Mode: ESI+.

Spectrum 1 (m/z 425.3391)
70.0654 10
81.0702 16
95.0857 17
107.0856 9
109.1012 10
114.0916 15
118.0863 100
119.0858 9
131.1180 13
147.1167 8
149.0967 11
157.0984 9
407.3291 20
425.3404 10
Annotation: Losses from the precursor: H2O to 407.3291. Tentative formulas, best first: C24H45N2O4+ (88% of fragment height). Top candidate: [M+H]+ of C24H44N2O4. Under C24H45N2O4+: peaks explained: 407.3291 C24H43N2O3+, 149.0967 C10H13O+, 147.1167 C11H15+, 131.1180 C6H15N2O+, 119.0858 C9H11+, 118.0863 C5H12NO2+, 114.0916 C6H12NO+, 109.1012 C8H13+, 107.0856 C8H11+, 95.0857 C7H11+, 81.0702 C6H9+, 70.0654 C4H8N+. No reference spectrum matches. RT = 4.5 min

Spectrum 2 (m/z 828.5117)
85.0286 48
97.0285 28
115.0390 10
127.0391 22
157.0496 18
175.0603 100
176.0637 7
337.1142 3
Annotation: Likely formula C43H70O14 ([M+NH4]+, ion C43H74NO14+). RT = 4.4 min.
Annotated peaks: 85.0286 C4H5O2+ | 97.0285 C5H5O2+ | 115.0390 C5H7O3+ | 127.0391 C6H7O3+ | 157.0496 C7H9O4+ | 175.0603 C7H11O5+

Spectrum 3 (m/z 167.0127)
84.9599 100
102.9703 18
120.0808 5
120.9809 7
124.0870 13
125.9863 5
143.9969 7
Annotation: Probably not a sample metabolite as such: calcium adduct ion, CaC5H7N2O2+. RT = 4.4 min

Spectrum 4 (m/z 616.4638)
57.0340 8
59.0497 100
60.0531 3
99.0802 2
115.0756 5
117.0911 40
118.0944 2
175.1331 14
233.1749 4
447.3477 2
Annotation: [M+NH4]+ of C30H62O11, probably PPG (10), CC(O)COC(C)COC(C)COC(C)COC(C)COC(C)COC(C)COC(C)COC(C)COC(C)CO. Likely class: Organooxygen compounds. RT = 4.6 min.
Candidates for C30H62O11 [M+NH4]+, with the chance of each: 0.81 PPG (10), CC(O)COC(C)COC(C)COC(C)COC(C)COC(C)COC(C)COC(C)COC(C)COC(C)CO | 0.06 CC(O)COC(C)COC(C)COC(C)COC(C)COCC(C)OCC(C)OCC(C)OCC(C)OCC(C)O | 0.13 none of these
Annotated peaks: 57.0340 C3H5O+ | 59.0497 C3H7O+ | 115.0756 C6H11O2+ | 117.0911 C6H13O2+ | 175.1331 C9H19O3+ | 233.1749 C12H25O4+

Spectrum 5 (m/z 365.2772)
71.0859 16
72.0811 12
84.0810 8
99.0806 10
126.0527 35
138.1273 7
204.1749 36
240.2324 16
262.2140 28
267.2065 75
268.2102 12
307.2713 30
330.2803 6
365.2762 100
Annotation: [M+Na]+ of C19H38N2O3; a weak lead is Lauramidopropyl betaine, CCCCCCCCCCCC(=O)NCCC[N+](C)(C)CC(=O)[O-] or something close to it. This ion alone may not settle the call. RT = 4.3 min.
Annotated peaks: 71.0859 C5H11+ | 72.0811 C4H10N+ | 84.0810 C5H10N+ | 99.0806 C6H11O+ | 126.0527 C4H9NNaO2+ | 138.1273 C9H16N+ | 240.2324 C15H30NO+ | 262.2140 C15H29NNaO+ | 267.2065 C15H27N2O2+ | 307.2713 C17H36N2NaO+ | 365.2762 precursor

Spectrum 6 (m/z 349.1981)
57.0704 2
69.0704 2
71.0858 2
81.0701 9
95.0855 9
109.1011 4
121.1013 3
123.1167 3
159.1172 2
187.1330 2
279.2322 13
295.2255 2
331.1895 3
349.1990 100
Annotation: Likely formula C18H30O5 ([M+Na]+, ion C18H30NaO5+). A better scan would help confirm this. RT = 4.5 min.
Annotated peaks: 57.0704 C4H9+ | 69.0704 C5H9+ | 71.0858 C5H11+ | 81.0701 C6H9+ | 95.0855 C7H11+ | 109.1011 C8H13+ | 123.1167 C9H15+ | 159.1172 C12H15+ | 187.1330 C10H19O3+ | 331.1895 C18H28NaO4+ | 349.1990 precursor

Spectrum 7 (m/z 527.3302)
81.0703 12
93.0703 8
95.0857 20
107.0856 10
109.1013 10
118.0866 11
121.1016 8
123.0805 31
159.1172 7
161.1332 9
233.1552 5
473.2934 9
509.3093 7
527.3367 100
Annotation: Low-mass fragments fit 161.1332 C12H17+, 159.1172 C12H15+, 118.0866 C5H12NO2+, 109.1013 C8H13+, 107.0856 C8H11+, 95.0857 C7H11+, 93.0703 C7H9+, 81.0703 C6H9+. No confident formula. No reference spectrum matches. RT = 4.3 min

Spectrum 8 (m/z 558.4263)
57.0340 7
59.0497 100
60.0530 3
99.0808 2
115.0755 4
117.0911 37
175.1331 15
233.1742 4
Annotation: Low-mass fragments fit 59.0497 C3H7O+, 57.0340 C3H5O+. Tentative formulas, best first: C33H56N3O4+ (89% of fragment height). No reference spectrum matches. RT = 4.3 min

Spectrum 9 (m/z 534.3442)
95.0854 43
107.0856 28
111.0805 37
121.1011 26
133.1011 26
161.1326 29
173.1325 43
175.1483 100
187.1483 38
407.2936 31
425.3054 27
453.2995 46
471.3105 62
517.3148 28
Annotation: Likely formula C30H44O7 ([M+NH4]+, ion C30H48NO7+). RT = 4.4 min.
Annotated peaks: 95.0854 C7H11+ | 107.0856 C8H11+ | 111.0805 C7H11O+ | 133.1011 C10H13+ | 161.1326 C12H17+ | 173.1325 C13H17+ | 175.1483 C13H19+ | 187.1483 C14H19+ | 407.2936 C28H39O2+ | 425.3054 C28H41O3+ | 453.2995 C29H41O4+ | 471.3105 C29H43O5+ | 517.3148 C30H45O7+

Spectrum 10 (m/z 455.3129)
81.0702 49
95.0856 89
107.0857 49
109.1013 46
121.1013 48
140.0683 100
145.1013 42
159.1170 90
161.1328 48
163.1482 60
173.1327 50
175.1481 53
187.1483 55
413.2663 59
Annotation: Ion formula C29H43O4+; adduct and structure open. RT = 4.5 min.
Annotated peaks: 81.0702 C6H9+ | 95.0856 C7H11+ | 107.0857 C8H11+ | 109.1013 C8H13+ | 145.1013 C11H13+ | 159.1170 C12H15+ | 161.1328 C12H17+ | 163.1482 C12H19+ | 173.1327 C13H17+ | 175.1481 C13H19+ | 187.1483 C14H19+

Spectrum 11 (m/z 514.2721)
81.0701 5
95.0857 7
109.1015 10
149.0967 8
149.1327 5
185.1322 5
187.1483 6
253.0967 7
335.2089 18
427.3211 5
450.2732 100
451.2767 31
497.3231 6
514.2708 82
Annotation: Low-mass fragments fit 149.0967 C10H13O+, 109.1015 C8H13+, 95.0857 C7H11+, 81.0701 C6H9+. No confident formula. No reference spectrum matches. RT = 4.6 min

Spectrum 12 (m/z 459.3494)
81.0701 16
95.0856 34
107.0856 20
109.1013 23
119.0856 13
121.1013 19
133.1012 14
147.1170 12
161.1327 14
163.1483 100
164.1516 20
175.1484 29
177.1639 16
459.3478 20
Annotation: Likely formula C29H46O4 ([M+H]+, ion C29H47O4+). Likely class: Prenol lipids. RT = 4.6 min.
Annotated peaks: 81.0701 C6H9+ | 95.0856 C7H11+ | 107.0856 C8H11+ | 109.1013 C8H13+ | 119.0856 C9H11+ | 133.1012 C10H13+ | 147.1170 C11H15+ | 161.1327 C12H17+ | 163.1483 C12H19+ | 175.1484 C13H19+ | 177.1639 C13H21+ | 459.3478 precursor

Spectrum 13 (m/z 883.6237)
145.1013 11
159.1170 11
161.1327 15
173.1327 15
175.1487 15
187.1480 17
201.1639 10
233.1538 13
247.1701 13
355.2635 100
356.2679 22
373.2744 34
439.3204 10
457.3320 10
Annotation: Tentatively the lipid CAR 17:2;O2 (C24H43NO6, [2M+H]+). This ion alone may not settle the call. RT = 4.3 min.
Annotated peaks: 145.1013 C11H13+ | 159.1170 C12H15+ | 161.1327 C12H17+ | 173.1327 C13H17+ | 175.1487 C13H19+ | 187.1480 C14H19+ | 201.1639 C15H21+ | 233.1538 C15H21O2+ | 247.1701 C16H23O2+ | 355.2635 C24H35O2+ | 373.2744 C24H37O3+ | 439.3204 C29H43O3+ | 457.3320 C29H45O4+

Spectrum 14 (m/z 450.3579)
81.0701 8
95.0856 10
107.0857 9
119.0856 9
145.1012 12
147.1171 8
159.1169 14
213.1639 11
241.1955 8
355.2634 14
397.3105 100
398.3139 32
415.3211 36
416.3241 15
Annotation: Likely formula C27H44O4 ([M+NH4]+, ion C27H48NO4+). Likely class: Steroids and steroid derivatives. RT = 4.4 min.
Candidates for C27H44O4 [M+NH4]+, with the chance of each: 0.17 3beta,7alpha-Dihydroxy-5-cholestenoate, CC(CCCC(C)C1CCC2C3C(O)C=C4CC(O)CCC4(C)C3CCC12C)C(=O)O | 0.03 CC(CCCC(C)C1CCC2C3=CCC4CC(O)CCC4(C)C3CC(O)C21C)C(=O)O (in silico) | 0.80 none of these
Annotated peaks: 81.0701 C6H9+ | 95.0856 C7H11+ | 107.0857 C8H11+ | 119.0856 C9H11+ | 145.1012 C11H13+ | 147.1171 C11H15+ | 159.1169 C12H15+ | 213.1639 C16H21+ | 241.1955 C18H25+ | 355.2634 C24H35O2+ | 397.3105 C27H41O2+ | 415.3211 C27H43O3+

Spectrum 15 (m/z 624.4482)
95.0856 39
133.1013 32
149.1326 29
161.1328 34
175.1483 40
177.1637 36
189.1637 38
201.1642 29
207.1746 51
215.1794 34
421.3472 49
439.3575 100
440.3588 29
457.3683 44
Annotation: Likely formula C35H58O8 ([M+NH4]+, ion C35H62NO8+). Likely class: Prenol lipids. RT = 4.5 min.
Candidates for C35H58O8 [M+NH4]+, with the chance of each: 0.13 CC1(C)CC2C3=CCC4C5(C)CCC(O)C(C)(CO)C5CCC4(C)C3(C)CCC2(C)C(OC2OCC(O)C(O)C2O)C1O | 0.05 CC1(C)CC2C3=CCC4C5(C)CCC(O)C(C)(CO)C5CCC4(C)C3(C)CCC2(C)C(O)C1OC1OCC(O)C(O)C1O | 0.82 none of these
Annotated peaks: 95.0856 C7H11+ | 133.1013 C10H13+ | 149.1326 C11H17+ | 161.1328 C12H17+ | 175.1483 C13H19+ | 177.1637 C13H21+ | 189.1637 C14H21+ | 201.1642 C15H21+ | 207.1746 C14H23O+ | 215.1794 C16H23+ | 457.3683 C30H49O3+

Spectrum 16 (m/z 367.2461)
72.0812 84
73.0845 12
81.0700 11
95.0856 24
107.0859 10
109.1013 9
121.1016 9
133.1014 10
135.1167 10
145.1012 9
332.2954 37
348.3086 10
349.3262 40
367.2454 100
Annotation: Tentative composition C19H36NaO5+. RT = 4.4 min

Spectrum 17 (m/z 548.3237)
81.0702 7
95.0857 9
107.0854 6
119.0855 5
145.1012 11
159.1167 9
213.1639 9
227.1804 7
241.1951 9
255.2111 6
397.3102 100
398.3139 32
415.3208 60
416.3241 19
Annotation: Likely formula C27H46O8S ([M+NH4]+, ion C27H50NO8S+). RT = 4.4 min

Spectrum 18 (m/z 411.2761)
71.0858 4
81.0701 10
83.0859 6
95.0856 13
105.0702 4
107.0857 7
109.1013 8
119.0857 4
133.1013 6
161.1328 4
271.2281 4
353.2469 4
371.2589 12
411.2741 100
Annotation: Low-mass fragments fit 161.1328 C12H17+, 133.1013 C10H13+, 119.0857 C9H11+, 109.1013 C8H13+, 107.0857 C8H11+, 105.0702 C8H9+, 95.0856 C7H11+, 83.0859 C6H11+, 81.0701 C6H9+, 71.0858 C5H11+. Tentative formulas, best first: C24H35N4O2+ (96% of fragment height). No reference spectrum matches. RT = 4.6 min

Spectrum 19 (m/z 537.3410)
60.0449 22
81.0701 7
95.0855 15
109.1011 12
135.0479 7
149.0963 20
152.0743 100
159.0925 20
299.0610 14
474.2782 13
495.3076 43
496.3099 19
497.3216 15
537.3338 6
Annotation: Low-mass fragments fit 109.1011 C8H13+, 95.0855 C7H11+, 81.0701 C6H9+, 60.0449 C2H6NO+. No confident formula. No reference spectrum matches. RT = 4.6 min

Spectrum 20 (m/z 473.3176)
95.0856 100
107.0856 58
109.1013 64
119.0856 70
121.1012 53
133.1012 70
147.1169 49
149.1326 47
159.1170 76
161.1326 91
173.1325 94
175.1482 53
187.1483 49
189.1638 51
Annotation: Low-mass fragments fit 173.1325 C13H17+, 161.1326 C12H17+, 159.1170 C12H15+, 149.1326 C11H17+, 147.1169 C11H15+, 133.1012 C10H13+, 119.0856 C9H11+, 109.1013 C8H13+, 107.0856 C8H11+, 95.0856 C7H11+. Tentative formulas, best first: C29H46O3P+ (100% of fragment height). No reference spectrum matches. RT = 4.4 min

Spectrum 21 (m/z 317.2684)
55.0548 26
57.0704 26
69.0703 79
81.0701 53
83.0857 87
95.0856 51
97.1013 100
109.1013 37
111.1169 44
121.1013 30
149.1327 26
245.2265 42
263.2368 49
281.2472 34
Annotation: [M+H]+ of C18H36O4; probably 9,10-Dihydroxystearic acid, CCCCCCCCC(O)C(O)CCCCCCCC(=O)O or a near isomer. Likely class: Fatty Acyls. RT = 4.5 min.
Annotated peaks: 55.0548 C4H7+ | 57.0704 C4H9+ | 69.0703 C5H9+ | 81.0701 C6H9+ | 83.0857 C6H11+ | 95.0856 C7H11+ | 97.1013 C7H13+ | 109.1013 C8H13+ | 111.1169 C8H15+ | 149.1327 C11H17+ | 245.2265 C18H29+ | 263.2368 C18H31O+ | 281.2472 C18H33O2+

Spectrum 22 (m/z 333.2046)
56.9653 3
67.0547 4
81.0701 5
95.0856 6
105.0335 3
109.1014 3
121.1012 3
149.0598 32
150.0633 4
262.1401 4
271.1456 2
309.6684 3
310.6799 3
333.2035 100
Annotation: Likely formula C18H30O4 ([M+Na]+, ion C18H30NaO4+). RT = 4.4 min.
Annotated peaks: 67.0547 C5H7+ | 81.0701 C6H9+ | 95.0856 C7H11+ | 105.0335 C7H5O+ | 109.1014 C8H13+ | 149.0598 C9H9O2+ | 333.2035 precursor

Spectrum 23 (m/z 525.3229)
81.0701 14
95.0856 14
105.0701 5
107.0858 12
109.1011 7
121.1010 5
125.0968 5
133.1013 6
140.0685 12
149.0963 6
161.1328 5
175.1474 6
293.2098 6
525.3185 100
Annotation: Low-mass fragments fit 161.1328 C12H17+, 133.1013 C10H13+, 125.0968 C8H13O+, 109.1011 C8H13+, 107.0858 C8H11+, 105.0701 C8H9+, 95.0856 C7H11+, 81.0701 C6H9+. No confident formula. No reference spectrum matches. RT = 4.5 min

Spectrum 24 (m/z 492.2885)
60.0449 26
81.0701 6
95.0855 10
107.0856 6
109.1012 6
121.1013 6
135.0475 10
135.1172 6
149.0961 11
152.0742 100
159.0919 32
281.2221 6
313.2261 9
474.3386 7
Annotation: Tentative composition C26H42N3O4S+. RT = 4.6 min.
Candidates for C26H41N3O4S [M+H]+, with the chance of each: 0.17 CCCCCCCCCC(=O)NC(Cc1c[nH]c2ccccc12)C(=O)NC(CO)CCS(C)=O (in silico) | 0.83 none of these
Annotated peaks: 60.0449 C2H6NO+ | 81.0701 C6H9+ | 95.0855 C7H11+ | 107.0856 C8H11+ | 109.1012 C8H13+ | 135.0475 C5H11O2S+ | 135.1172 C10H15+ | 149.0961 C10H13O+ | 152.0742 C5H14NO2S+ | 159.0919 C10H11N2+ | 281.2221 C16H29N2O2+ | 313.2261 C20H29N2O+

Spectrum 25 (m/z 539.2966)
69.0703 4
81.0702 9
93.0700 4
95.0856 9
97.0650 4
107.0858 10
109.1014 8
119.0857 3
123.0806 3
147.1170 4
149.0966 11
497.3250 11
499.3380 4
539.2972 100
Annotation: Tentative composition C30H44NaO7+. This ion alone may not settle the call. RT = 4.4 min.
Annotated peaks: 69.0703 C5H9+ | 81.0702 C6H9+ | 93.0700 C7H9+ | 95.0856 C7H11+ | 97.0650 C6H9O+ | 107.0858 C8H11+ | 109.1014 C8H13+ | 119.0857 C9H11+ | 123.0806 C8H11O+ | 147.1170 C11H15+ | 149.0966 C10H13O+ | 539.2972 precursor

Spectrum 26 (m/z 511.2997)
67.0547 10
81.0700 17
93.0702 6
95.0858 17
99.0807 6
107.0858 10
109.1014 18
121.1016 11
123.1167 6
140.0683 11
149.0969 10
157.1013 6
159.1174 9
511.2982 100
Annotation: Low-mass fragments fit 159.1174 C12H15+, 157.1013 C12H13+, 149.0969 C10H13O+, 123.1167 C9H15+, 109.1014 C8H13+, 107.0858 C8H11+, 99.0807 C6H11O+, 95.0858 C7H11+, 93.0702 C7H9+, 81.0700 C6H9+, 67.0547 C5H7+. Tentative formulas, best first: C30H43N2O3S+ (94% of fragment height); C26H43N2O8+ (94% of fragment height). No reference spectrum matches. RT = 4.5 min

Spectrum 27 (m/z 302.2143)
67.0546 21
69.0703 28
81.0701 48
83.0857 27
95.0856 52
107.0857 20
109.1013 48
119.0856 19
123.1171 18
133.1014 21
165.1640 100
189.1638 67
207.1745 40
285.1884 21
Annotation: Tentative composition C16H32NO2S+. RT = 4.5 min.
Annotated peaks: 67.0546 C5H7+ | 69.0703 C5H9+ | 81.0701 C6H9+ | 83.0857 C6H11+ | 95.0856 C7H11+ | 107.0857 C8H11+ | 109.1013 C8H13+ | 119.0856 C9H11+ | 123.1171 C9H15+ | 133.1014 C10H13+ | 165.1640 C12H21+ | 189.1638 C14H21+ | 207.1745 C14H23O+ | 285.1884 C16H29O2S+

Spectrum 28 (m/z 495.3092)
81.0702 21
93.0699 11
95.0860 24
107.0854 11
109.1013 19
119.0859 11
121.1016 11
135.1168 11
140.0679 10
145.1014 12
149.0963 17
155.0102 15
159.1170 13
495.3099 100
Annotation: Low-mass fragments fit 159.1170 C12H15+, 145.1014 C11H13+, 135.1168 C10H15+, 119.0859 C9H11+, 109.1013 C8H13+, 107.0854 C8H11+, 95.0860 C7H11+, 93.0699 C7H9+, 81.0702 C6H9+. No confident formula. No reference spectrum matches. RT = 4.3 min

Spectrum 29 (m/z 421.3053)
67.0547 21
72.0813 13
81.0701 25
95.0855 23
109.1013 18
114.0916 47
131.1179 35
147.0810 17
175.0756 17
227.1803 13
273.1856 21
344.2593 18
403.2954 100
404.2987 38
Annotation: Likely formula C24H40N2O4 ([M+H]+, ion C24H41N2O4+). RT = 4.6 min.
Annotated peaks: 67.0547 C5H7+ | 72.0813 C4H10N+ | 81.0701 C6H9+ | 95.0855 C7H11+ | 109.1013 C8H13+ | 114.0916 C6H12NO+ | 131.1179 C6H15N2O+ | 147.0810 C10H11O+ | 175.0756 C11H11O2+ | 227.1803 C17H23+ | 273.1856 C18H25O2+ | 344.2593 C22H34NO2+ | 403.2954 C24H39N2O3+

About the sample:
Species: Mus musculus
Mass spectrometer: Q Exactive
Strain: C57BL/6N
Material: feces
Method: C18 UHPLC, Q Exactive, positive mode
Title: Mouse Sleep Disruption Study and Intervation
Tags: Sleep Disruption
